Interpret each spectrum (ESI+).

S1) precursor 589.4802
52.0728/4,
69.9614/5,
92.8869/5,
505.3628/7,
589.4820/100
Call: The ion is C35H66NaO5+. Another ion of the same compound would help confirm this.

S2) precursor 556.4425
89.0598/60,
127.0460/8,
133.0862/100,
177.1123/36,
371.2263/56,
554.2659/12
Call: Likely Octaethylene glycol monododecyl ether, CCCCCCCCCCCCOCCOCCOCCOCCOCCOCCOCCOCCO or a close isomer (C28H58O9, [M+NH4]+). Class: Organooxygen compounds.
Structure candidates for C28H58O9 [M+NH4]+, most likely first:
Octaethylene glycol monododecyl ether, CCCCCCCCCCCCOCCOCCOCCOCCOCCOCCOCCOCCO: 0.75
none of these: 0.25

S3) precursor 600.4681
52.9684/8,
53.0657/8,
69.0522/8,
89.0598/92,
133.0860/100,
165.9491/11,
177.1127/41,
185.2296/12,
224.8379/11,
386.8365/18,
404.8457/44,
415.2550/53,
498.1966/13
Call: Likely Polidocanol, CCCCCCCCCCCCOCCOCCOCCOCCOCCOCCOCCOCCOCCO or a close isomer (C30H62O10, [M+NH4]+). Class: Organooxygen compounds.
Structure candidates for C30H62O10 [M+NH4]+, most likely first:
Polidocanol, CCCCCCCCCCCCOCCOCCOCCOCCOCCOCCOCCOCCOCCO: 0.86
none of these: 0.14

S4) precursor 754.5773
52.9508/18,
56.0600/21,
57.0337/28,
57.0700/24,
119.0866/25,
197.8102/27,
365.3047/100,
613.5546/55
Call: Best ion formula, uncertain: C43H81NO7P+. This scan alone may not settle the call.

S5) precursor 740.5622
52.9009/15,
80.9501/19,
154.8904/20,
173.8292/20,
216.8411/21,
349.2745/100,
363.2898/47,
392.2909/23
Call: Candidate ion formulas, none certain: C49H74NO4+ 0.23.

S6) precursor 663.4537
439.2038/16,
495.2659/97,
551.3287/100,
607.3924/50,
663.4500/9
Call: Peaks explained: 607.3924 C38H56O4P+, 551.3287 C34H48O4P+, 495.2659 C30H40O4P+, 439.2038 C26H32O4P+. [M+H]+ of C42H63O4P, probably Tris(2,4-di-tert-butylphenyl)phosphate, CC(C)(C)c1ccc(OP(=O)(Oc2ccc(C(C)(C)C)cc2C(C)(C)C)Oc2ccc(C(C)(C)C)cc2C(C)(C)C)c(C(C)(C)C)c1. Class: Organic phosphoric acids and derivatives.
Structure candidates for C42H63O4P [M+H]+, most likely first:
Tris(2,4-di-tert-butylphenyl)phosphate, CC(C)(C)c1ccc(OP(=O)(Oc2ccc(C(C)(C)C)cc2C(C)(C)C)Oc2ccc(C(C)(C)C)cc2C(C)(C)C)c(C(C)(C)C)c1: 0.80
tris(3,5-ditert-butylphenyl) phosphate, CC(C)(C)c1cc(OP(=O)(Oc2cc(C(C)(C)C)cc(C(C)(C)C)c2)Oc2cc(C(C)(C)C)cc(C(C)(C)C)c2)cc(C(C)(C)C)c1: 0.04
none of these: 0.16

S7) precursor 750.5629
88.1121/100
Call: Candidate ion formulas, none certain: C40H81NO9P+ 0.13. Low-mass fragments fit 88.1121 C5H14N+.

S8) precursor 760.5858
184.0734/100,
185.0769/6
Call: Likely the lipid PC 34:1 (C42H82NO8P, [M+H]+).

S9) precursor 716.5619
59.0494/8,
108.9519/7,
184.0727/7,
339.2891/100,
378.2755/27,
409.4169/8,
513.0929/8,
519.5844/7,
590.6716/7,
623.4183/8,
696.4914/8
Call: Likely formula C40H78NO7P ([M+H]+, ion C40H79NO7P+). Class: Glycerophospholipids. This scan alone may not settle the call.

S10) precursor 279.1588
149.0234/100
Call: [M+H]+ of C16H22O4; a weak lead is Dibutyl phthalate, CCCCOC(=O)c1ccccc1C(=O)OCCCC or something close to it. Class: Benzene and substituted derivatives.
Structure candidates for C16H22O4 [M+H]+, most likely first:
Dibutyl phthalate, CCCCOC(=O)c1ccccc1C(=O)OCCCC: 0.47
Octyl hydrogen phthalate, CCCCCCCCOC(=O)c1ccccc1C(=O)O: 0.09
Diisobutyl phthalate, CC(C)COC(=O)c1ccccc1C(=O)OCC(C)C: 0.06
Butyl isobutyl phthalate, CCCCOC(=O)c1ccccc1C(=O)OCC(C)C: 0.05
none of these: 0.33

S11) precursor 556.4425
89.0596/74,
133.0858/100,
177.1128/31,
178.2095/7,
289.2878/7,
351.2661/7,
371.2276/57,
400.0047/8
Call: Assigned ions: 371.2276 C16H35O9+, 133.0858 C6H13O3+, 89.0596 C4H9O2+. Likely Octaethylene glycol monododecyl ether, CCCCCCCCCCCCOCCOCCOCCOCCOCCOCCOCCOCCO or a close isomer (C28H58O9, [M+NH4]+). Class: Organooxygen compounds.
Structure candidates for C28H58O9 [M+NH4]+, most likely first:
Octaethylene glycol monododecyl ether, CCCCCCCCCCCCOCCOCCOCCOCCOCCOCCOCCOCCO: 0.75
none of these: 0.25

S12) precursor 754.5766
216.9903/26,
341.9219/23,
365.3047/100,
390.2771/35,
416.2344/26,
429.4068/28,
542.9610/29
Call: Best ion formula, uncertain: C43H81NO7P+. Class: Glycerophospholipids.

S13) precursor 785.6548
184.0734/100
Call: Likely the lipid SM 40:2;O2 (C45H89N2O6P, [M+H]+).

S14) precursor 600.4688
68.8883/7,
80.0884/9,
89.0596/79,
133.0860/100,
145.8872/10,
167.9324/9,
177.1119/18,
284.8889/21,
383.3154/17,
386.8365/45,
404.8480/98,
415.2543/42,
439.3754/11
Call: Likely Polidocanol, CCCCCCCCCCCCOCCOCCOCCOCCOCCOCCOCCOCCOCCO or a close isomer (C30H62O10, [M+NH4]+). Class: Organooxygen compounds.
Structure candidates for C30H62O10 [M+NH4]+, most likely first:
Polidocanol, CCCCCCCCCCCCOCCOCCOCCOCCOCCOCCOCCOCCOCCO: 0.87
none of these: 0.13

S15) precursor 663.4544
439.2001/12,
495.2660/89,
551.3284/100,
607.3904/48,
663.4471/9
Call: [M+H]+ of C42H63O4P, probably Tris(2,4-di-tert-butylphenyl)phosphate, CC(C)(C)c1ccc(OP(=O)(Oc2ccc(C(C)(C)C)cc2C(C)(C)C)Oc2ccc(C(C)(C)C)cc2C(C)(C)C)c(C(C)(C)C)c1. Class: Organic phosphoric acids and derivatives.
Structure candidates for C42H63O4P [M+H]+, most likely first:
Tris(2,4-di-tert-butylphenyl)phosphate, CC(C)(C)c1ccc(OP(=O)(Oc2ccc(C(C)(C)C)cc2C(C)(C)C)Oc2ccc(C(C)(C)C)cc2C(C)(C)C)c(C(C)(C)C)c1: 0.80
tris(3,5-ditert-butylphenyl) phosphate, CC(C)(C)c1cc(OP(=O)(Oc2cc(C(C)(C)C)cc(C(C)(C)C)c2)Oc2cc(C(C)(C)C)cc(C(C)(C)C)c2)cc(C(C)(C)C)c1: 0.04
none of these: 0.16

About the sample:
Organism or sample type: Homo sapiens
Instrument: Thermo Q Exactive Orbitrap
Genotype: THEM6 knockout 2 (CRISPR)
Material: prostate cancer cells
Strain: 22Rv1
Extract: butanol-methanol 1:1
Sample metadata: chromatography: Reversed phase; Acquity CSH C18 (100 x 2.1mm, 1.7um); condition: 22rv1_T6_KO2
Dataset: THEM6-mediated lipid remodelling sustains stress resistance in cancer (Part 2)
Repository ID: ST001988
